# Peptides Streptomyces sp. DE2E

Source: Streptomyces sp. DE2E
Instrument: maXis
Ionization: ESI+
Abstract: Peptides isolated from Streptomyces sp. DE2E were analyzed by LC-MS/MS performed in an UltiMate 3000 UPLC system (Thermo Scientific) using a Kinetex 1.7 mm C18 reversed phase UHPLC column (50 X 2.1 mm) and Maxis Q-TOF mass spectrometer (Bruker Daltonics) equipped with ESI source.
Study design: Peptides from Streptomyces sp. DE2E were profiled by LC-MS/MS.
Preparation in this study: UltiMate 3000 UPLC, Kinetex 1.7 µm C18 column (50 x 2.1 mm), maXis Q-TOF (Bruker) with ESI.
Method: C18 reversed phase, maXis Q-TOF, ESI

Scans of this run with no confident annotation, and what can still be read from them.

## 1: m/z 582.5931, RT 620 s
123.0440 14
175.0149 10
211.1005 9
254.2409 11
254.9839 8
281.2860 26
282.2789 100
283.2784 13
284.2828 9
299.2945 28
[M+NH4]+ of C36H72N2O2; a weak lead is N-[2-(hexadecanoylamino)ethyl]octadecanamide, CCCCCCCCCCCCCCCCCC(=O)NCCNC(=O)CCCCCCCCCCCCCCC or something close to it. A better scan would help confirm this.
Assigned peaks: m/z 299.2945 C19H39O2+; m/z 282.2789 C18H36NO+; m/z 123.0440 C7H7O2+
Chance of each structure for C36H72N2O2 [M+NH4]+: 67% N-[2-(hexadecanoylamino)ethyl]octadecanamide, CCCCCCCCCCCCCCCCCC(=O)NCCNC(=O)CCCCCCCCCCCCCCC; 33% something else

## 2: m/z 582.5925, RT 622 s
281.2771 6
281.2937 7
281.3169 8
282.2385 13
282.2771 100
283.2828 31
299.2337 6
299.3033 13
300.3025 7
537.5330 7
Best ion formula, uncertain: C36H76N3O2+. A better scan would help confirm this.

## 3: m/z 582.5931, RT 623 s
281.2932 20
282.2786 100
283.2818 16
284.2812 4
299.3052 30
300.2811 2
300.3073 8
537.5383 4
Likely N-[2-(hexadecanoylamino)ethyl]octadecanamide, CCCCCCCCCCCCCCCCCC(=O)NCCNC(=O)CCCCCCCCCCCCCCC or a close isomer (C36H72N2O2, [M+NH4]+).
Assigned peaks: m/z 299.3052 C18H39N2O+; m/z 282.2786 C18H36NO+
Chance of each structure for C36H72N2O2 [M+NH4]+: 70% N-[2-(hexadecanoylamino)ethyl]octadecanamide, CCCCCCCCCCCCCCCCCC(=O)NCCNC(=O)CCCCCCCCCCCCCCC; 30% something else

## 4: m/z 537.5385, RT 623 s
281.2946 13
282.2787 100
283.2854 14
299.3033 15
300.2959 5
[M+H]+ of C34H68N2O2; a weak lead is N-[2-(hexadecanoylamino)ethyl]hexadecanamide, CCCCCCCCCCCCCCCC(=O)NCCNC(=O)CCCCCCCCCCCCCCC or something close to it.
Assigned peaks: m/z 282.2787 C18H36NO+; m/z 281.2946 C18H37N2+
Chance of each structure for C34H68N2O2 [M+H]+: 66% N-[2-(hexadecanoylamino)ethyl]hexadecanamide, CCCCCCCCCCCCCCCC(=O)NCCNC(=O)CCCCCCCCCCCCCCC; 34% something else

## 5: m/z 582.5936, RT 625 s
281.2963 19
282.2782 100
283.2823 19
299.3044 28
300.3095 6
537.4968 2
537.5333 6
Likely N-[2-(hexadecanoylamino)ethyl]octadecanamide, CCCCCCCCCCCCCCCCCC(=O)NCCNC(=O)CCCCCCCCCCCCCCC or a close isomer (C36H72N2O2, [M+NH4]+).
Assigned peaks: m/z 282.2782 C18H36NO+
Chance of each structure for C36H72N2O2 [M+NH4]+: 71% N-[2-(hexadecanoylamino)ethyl]octadecanamide, CCCCCCCCCCCCCCCCCC(=O)NCCNC(=O)CCCCCCCCCCCCCCC; 29% something else

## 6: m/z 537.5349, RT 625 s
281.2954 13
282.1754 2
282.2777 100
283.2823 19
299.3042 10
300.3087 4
Composition C34H69N2O2+; not identified further.

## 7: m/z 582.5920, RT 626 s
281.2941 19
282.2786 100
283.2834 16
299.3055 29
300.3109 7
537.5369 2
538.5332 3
Likely N-[2-(hexadecanoylamino)ethyl]octadecanamide, CCCCCCCCCCCCCCCCCC(=O)NCCNC(=O)CCCCCCCCCCCCCCC or a close isomer (C36H72N2O2, [M+NH4]+).
Assigned peaks: m/z 299.3055 C18H39N2O+; m/z 282.2786 C18H36NO+
Chance of each structure for C36H72N2O2 [M+NH4]+: 71% N-[2-(hexadecanoylamino)ethyl]octadecanamide, CCCCCCCCCCCCCCCCCC(=O)NCCNC(=O)CCCCCCCCCCCCCCC; 29% something else

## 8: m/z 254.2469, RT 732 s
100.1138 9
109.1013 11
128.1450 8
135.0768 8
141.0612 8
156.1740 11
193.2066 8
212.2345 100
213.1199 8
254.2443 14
Best ion formula, uncertain: C16H32NO+. A better scan would help confirm this. Some main peaks are unassigned, so the spectrum may be mixed.

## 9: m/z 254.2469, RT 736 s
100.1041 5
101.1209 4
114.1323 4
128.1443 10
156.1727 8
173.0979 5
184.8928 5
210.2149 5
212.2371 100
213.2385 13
Best ion formula, uncertain: C16H32NO+.
Assigned peaks: m/z 212.2371 C14H30N+ loss of C2H2O; m/z 128.1443 C8H18N+

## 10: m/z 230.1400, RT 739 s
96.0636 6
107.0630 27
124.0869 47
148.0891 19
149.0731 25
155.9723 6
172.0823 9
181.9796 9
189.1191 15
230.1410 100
Best ion formula, uncertain: C12H16N5+. Another ion of the same compound would help confirm this.

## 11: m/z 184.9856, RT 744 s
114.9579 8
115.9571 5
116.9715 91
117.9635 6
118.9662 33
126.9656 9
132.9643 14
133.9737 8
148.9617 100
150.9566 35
Likely inorganic or metal-containing ion.

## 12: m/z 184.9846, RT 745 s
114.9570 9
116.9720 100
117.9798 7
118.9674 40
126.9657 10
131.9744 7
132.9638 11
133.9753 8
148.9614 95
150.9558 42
Likely inorganic or metal-containing ion.

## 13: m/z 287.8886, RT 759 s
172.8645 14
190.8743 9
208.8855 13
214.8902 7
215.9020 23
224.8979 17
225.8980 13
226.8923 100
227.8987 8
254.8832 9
Likely inorganic or metal-containing ion.

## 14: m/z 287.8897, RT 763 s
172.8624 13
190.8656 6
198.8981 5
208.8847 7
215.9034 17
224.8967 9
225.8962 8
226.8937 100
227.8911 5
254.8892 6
Likely inorganic or metal-containing ion.

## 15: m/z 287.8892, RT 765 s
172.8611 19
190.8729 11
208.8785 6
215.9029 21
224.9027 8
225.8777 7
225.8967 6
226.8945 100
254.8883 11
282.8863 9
Likely inorganic or metal-containing ion.

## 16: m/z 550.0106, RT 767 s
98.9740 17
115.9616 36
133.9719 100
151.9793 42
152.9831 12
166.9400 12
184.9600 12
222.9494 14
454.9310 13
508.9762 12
Likely inorganic or metal-containing ion.

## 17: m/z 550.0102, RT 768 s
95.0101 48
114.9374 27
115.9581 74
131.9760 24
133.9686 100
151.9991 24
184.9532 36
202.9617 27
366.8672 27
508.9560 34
Likely inorganic or metal-containing ion.

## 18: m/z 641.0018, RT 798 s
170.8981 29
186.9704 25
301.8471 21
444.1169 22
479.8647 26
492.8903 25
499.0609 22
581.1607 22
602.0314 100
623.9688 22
Likely inorganic or metal-containing ion.
